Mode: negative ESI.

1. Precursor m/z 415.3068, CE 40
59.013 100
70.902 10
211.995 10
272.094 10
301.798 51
Best ion formula, uncertain: C23H43O6-. This scan alone may not settle the call. Retention 3.6 min.

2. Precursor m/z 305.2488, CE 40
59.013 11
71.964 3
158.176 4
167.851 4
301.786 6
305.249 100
Best ion formula, uncertain: C20H33O2-. Retention 3.6 min.

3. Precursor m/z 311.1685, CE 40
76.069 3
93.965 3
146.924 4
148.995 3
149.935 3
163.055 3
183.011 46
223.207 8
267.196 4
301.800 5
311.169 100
Best ion formula, uncertain: C17H27O3S-. (p = 0.60). Retention 3.7 min.
Fragment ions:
- m/z 183.011 C8H7O3S-
- m/z 223.207 C15H27O- (C2O2S lost)
- m/z 267.196 C16H27O3- (CS lost)
- m/z 311.169 precursor
Candidates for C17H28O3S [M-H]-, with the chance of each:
- 4-undecan-3-ylbenzenesulfonic acid, CCCCCCCCC(CC)c1ccc(S(=O)(=O)O)cc1 6%
- C11-LAS, CCCCCCC(CCCC)c1ccc(S(=O)(=O)O)cc1 6%
- 4-undecan-2-ylbenzenesulfonic acid, CCCCCCCCCC(C)c1ccc(S(=O)(=O)O)cc1 6%
- 4-undecan-4-ylbenzenesulfonic acid, CCCCCCCC(CCC)c1ccc(S(=O)(=O)O)cc1 (in silico) 3%
- 4-undecan-6-ylbenzenesulfonic acid, CCCCCC(CCCCC)c1ccc(S(=O)(=O)O)cc1 3%
- other 76%

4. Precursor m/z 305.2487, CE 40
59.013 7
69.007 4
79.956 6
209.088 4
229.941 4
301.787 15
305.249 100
Best ion formula, uncertain: C20H33O2-. This scan alone may not settle the call. Retention 3.7 min.

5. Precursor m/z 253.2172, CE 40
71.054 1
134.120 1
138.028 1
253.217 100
Best ion formula, uncertain: C16H29O2-. This scan alone may not settle the call. Retention 3.7 min.

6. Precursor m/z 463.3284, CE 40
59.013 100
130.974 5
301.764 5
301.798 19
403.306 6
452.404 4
Best ion formula, uncertain: C24H47O8-. This scan alone may not settle the call. Retention 3.6 min.

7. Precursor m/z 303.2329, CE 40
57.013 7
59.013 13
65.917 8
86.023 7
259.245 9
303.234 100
Best ion formula, uncertain: C20H31O2-. This scan alone may not settle the call. Retention 3.6 min.

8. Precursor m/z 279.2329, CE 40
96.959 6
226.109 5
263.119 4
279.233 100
Best ion formula, uncertain: C18H31O2-. This scan alone may not settle the call. Retention 3.6 min.

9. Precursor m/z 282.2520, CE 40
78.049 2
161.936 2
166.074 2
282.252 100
Best ion formula, uncertain: C18H33O2-. What was isolated is the M+1 isotope of that ion. Retention 3.6 min.

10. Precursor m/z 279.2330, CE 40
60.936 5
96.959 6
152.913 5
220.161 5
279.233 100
Best ion formula, uncertain: C18H31O2-. This scan alone may not settle the call. Retention 3.7 min.

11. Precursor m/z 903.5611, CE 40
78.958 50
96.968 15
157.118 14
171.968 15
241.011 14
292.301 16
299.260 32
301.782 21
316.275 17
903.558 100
Composition C47H84O14P-; not identified further. This scan alone may not settle the call. Retention 3.6 min.

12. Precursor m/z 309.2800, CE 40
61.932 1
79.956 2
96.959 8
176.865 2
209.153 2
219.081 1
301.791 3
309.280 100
Best ion formula, uncertain: C20H37O2-. This scan alone may not settle the call. Retention 3.7 min.

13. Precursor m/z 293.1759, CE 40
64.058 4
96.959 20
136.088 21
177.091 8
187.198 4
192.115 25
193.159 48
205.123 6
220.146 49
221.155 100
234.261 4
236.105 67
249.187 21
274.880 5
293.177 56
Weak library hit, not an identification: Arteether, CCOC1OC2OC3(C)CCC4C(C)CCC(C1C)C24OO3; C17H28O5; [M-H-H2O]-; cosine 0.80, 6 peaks. Formula candidates: C17H25O4-, score 0.78. Under C17H25O4-: fragments: 221.155 C14H21O2-, 205.123 C13H17O2-, 193.159 C13H21O-, 177.091 C11H13O2-. Retention 3.6 min.

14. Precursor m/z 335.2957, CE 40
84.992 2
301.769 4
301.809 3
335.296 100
Best ion formula, uncertain: C22H39O2-. Possibly formed in the source. Retention 3.7 min.

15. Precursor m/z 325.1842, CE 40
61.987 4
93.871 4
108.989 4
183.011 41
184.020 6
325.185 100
[M-H]- of C18H30O3S; a weak lead is Dodecylbenzenesulfonic acid, CCCCCCCCCCCCc1ccc(S(=O)(=O)O)cc1 or something close to it. (p = 0.52). Retention 3.7 min.
Fragment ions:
- m/z 183.011 C8H7O3S-
- m/z 184.020 C8H8O3S-•
- m/z 325.185 precursor
Candidates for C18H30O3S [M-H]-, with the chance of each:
- Dodecylbenzenesulfonic acid, CCCCCCCCCCCCc1ccc(S(=O)(=O)O)cc1 34%
- other 66%

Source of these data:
Sample origin: Homo sapiens
Instrument: Thermo Q Exactive HF hybrid Orbitrap
Treatment: mock infection (DMEM only)
Strain: A549
Time: 4 days
Material: A549 cells
Project: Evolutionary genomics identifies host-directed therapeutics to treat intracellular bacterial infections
